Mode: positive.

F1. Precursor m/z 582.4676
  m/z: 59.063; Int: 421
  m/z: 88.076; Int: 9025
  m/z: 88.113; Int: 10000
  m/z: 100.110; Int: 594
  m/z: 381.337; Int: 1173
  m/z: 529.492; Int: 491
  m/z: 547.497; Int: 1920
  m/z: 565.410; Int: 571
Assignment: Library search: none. Formula candidates: C41H60NO+ (58% of fragment height). Low-mass fragments fit 88.113 C5H14N+, 88.076 C4H10NO+. Eluted at 4.8 min.

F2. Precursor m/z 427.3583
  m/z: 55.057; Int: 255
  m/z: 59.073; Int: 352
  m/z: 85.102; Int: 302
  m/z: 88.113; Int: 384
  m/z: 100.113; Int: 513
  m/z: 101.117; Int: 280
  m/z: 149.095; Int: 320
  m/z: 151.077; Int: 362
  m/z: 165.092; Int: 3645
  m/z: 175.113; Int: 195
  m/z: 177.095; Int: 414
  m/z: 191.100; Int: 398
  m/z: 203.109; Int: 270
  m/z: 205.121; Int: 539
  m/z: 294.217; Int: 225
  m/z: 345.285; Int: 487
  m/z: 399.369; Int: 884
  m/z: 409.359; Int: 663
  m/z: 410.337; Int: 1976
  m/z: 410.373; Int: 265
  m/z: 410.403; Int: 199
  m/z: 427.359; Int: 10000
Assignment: Tentative composition C29H47O2+. A better scan would help confirm this. Eluted at 4.9 min.

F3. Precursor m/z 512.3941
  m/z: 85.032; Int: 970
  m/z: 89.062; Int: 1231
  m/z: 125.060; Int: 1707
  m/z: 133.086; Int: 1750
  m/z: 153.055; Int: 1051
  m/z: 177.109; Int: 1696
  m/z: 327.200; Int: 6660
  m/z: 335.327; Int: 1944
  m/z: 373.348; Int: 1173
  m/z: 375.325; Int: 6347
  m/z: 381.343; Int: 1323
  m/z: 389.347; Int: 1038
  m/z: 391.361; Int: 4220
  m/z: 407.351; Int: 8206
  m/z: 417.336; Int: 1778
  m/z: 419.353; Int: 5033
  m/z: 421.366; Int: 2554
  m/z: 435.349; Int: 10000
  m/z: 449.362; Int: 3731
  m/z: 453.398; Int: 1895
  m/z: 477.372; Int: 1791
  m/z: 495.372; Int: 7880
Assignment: Tentative composition C29H54NO6+. Estimated probability 0.69. Eluted at 4.9 min.
Peak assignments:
125.060 = C7H9O2+
153.055 = C8H9O3+
373.348 = C26H45O+ (C3H9NO5 lost)
375.325 = C25H43O2+ (C4H11NO4 lost)
407.351 = C26H47O3+ (C3H7NO3 lost)
417.336 = C27H45O3+ (C2H9NO3 lost)
419.353 = C27H47O3+ (C2H7NO3 lost)
421.366 = C27H49O3+ (C2H5NO3 lost)
435.349 = C27H47O4+ (C2H7NO2 lost)
449.362 = C28H49O4+ (CH5NO2 lost)

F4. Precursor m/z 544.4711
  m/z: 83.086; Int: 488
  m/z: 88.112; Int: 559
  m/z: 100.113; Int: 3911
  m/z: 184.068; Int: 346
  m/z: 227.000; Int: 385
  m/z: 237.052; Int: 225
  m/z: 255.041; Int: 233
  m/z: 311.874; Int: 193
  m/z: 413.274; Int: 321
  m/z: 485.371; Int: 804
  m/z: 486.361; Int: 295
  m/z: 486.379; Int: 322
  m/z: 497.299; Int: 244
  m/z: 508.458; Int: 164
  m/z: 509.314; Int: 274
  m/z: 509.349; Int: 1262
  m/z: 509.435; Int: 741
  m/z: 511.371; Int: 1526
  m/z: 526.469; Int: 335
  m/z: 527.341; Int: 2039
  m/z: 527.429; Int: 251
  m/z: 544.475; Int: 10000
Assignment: Tentative composition C35H62NO3+. A better scan would help confirm this. Estimated probability 0.73. Eluted at 4.9 min.
Peak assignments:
83.086 = C6H11+
88.112 = C5H14N+
100.113 = C6H14N+
509.435 = C35H57O2+ (H2O + NH3 lost)
544.475 = precursor

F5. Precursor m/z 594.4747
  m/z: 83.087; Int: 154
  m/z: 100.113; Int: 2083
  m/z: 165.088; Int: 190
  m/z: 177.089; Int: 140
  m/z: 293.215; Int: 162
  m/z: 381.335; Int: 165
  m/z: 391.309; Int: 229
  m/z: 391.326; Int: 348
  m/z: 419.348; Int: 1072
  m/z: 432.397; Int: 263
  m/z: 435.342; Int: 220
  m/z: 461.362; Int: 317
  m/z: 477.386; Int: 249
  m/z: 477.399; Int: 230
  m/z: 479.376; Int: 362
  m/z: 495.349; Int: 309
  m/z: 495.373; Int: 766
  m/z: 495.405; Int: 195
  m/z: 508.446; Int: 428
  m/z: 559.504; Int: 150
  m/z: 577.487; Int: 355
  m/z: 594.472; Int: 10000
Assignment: Tentative composition C35H64NO6+. A better scan would help confirm this. Estimated probability 0.53. Eluted at 4.9 min.
Peak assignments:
381.335 = C24H45O3+
391.309 = C24H41NO3+•
432.397 = C29H52O2+•
461.362 = C29H49O4+ (C6H15NO2 lost)
477.399 = C33H51NO+•
495.405 = C30H55O5+ (C5H9NO lost)
594.472 = precursor

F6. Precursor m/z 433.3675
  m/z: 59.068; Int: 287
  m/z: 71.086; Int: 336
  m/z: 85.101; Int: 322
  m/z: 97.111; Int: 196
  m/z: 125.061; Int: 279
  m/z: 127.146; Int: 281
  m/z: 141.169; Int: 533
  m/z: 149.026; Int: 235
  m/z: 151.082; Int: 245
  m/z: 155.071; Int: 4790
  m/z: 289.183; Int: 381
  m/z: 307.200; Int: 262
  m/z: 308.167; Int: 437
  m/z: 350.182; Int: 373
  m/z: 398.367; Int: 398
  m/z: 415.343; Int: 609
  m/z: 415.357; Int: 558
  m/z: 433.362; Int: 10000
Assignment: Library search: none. Formula candidates: C28H49O3+ (32% of fragment height). Top candidate: [M+H]+ of C28H48O3. Under C28H49O3+: peaks explained: 415.357 C28H47O2+, 155.071 C8H11O3+, 85.101 C6H13+, 71.086 C5H11+. Mass differences fit H2O to 415.357. Eluted at 4.9 min.

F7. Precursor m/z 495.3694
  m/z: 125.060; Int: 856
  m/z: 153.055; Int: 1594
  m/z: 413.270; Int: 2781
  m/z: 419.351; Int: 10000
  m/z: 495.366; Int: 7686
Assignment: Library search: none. No confident formula. Low-mass fragments fit 153.055 C8H9O3+, 125.060 C7H9O2+. Eluted at 4.9 min.

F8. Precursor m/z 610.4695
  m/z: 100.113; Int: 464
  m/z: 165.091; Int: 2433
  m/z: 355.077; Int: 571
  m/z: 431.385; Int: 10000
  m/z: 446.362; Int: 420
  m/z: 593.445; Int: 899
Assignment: The ion is C35H64NO7+. Eluted at 5.0 min.

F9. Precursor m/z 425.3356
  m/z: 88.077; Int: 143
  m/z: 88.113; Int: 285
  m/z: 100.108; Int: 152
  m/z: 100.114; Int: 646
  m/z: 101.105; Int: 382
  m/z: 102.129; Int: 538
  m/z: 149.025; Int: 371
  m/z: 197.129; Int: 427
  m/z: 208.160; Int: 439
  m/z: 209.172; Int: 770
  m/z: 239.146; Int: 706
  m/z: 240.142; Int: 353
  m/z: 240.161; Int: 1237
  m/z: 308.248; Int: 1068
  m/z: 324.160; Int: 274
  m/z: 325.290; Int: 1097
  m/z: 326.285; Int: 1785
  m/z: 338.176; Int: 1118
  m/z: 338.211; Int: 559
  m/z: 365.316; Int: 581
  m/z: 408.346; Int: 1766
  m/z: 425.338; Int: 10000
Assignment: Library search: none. No confident formula. Mass differences fit C2H4O2 to 365.316. Low-mass fragments fit 88.077 C4H10NO+. Eluted at 5.0 min.

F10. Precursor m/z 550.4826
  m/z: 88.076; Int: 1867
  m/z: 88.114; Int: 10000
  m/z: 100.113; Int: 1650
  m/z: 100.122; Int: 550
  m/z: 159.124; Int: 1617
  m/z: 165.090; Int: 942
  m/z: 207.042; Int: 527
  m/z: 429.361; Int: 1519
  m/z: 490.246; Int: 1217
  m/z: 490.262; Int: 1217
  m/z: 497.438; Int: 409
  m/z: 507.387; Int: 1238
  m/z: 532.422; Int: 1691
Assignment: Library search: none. No confident formula. Low-mass fragments fit 159.124 C6H15N4O+, 100.113 C6H14N+, 88.076 C4H10NO+. Eluted at 5.0 min.

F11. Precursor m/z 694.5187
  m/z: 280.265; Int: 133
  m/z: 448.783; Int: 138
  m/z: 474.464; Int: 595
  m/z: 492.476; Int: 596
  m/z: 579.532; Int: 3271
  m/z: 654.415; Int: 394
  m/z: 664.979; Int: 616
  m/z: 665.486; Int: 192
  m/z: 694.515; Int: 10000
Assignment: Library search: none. Formula candidates: C38H73NNaO8+ (62% of fragment height). Eluted at 5.1 min.

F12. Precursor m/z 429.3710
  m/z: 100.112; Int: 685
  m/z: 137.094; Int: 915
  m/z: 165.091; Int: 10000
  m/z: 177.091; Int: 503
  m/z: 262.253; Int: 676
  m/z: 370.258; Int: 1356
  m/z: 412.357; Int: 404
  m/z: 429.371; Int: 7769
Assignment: The ion is C29H49O2+. A better scan would help confirm this. Estimated probability 0.94. Eluted at 5.2 min.
Peak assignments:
165.091 = C10H13O2+
177.091 = C11H13O2+
429.371 = precursor

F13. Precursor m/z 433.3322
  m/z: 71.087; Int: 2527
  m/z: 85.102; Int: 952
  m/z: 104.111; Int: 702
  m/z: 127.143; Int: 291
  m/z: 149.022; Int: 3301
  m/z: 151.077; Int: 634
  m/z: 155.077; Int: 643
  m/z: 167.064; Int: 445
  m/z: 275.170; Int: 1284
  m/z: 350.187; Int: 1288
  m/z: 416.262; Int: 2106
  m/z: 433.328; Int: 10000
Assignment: Tentative composition C27H45O4+. A better scan would help confirm this. Eluted at 5.2 min.

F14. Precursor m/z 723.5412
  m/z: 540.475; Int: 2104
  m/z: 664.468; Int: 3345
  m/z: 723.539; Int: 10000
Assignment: Tentatively the lipid SM 34:2;O2 (C39H77N2O6P, [M+Na]+). Estimated probability 0.55. Eluted at 5.2 min.
Peak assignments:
664.468 = C36H68NNaO6P+ (C3H9N lost)
723.539 = precursor

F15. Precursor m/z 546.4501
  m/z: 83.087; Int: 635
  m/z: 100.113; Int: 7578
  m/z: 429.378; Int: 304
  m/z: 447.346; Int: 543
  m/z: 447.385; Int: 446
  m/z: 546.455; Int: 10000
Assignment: Tentative composition C34H60NO4+. A better scan would help confirm this. Estimated probability 0.65. Eluted at 5.3 min.
Peak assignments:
100.113 = C6H14N+
447.346 = C28H47O4+ (C6H13N lost)
546.455 = precursor

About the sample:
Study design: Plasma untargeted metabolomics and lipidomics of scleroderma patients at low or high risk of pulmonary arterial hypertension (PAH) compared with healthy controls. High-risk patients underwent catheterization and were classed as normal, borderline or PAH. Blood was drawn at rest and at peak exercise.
Run type: pooled QC
Method: reversed-phase LC-MS, positive mode, QTOF
Study: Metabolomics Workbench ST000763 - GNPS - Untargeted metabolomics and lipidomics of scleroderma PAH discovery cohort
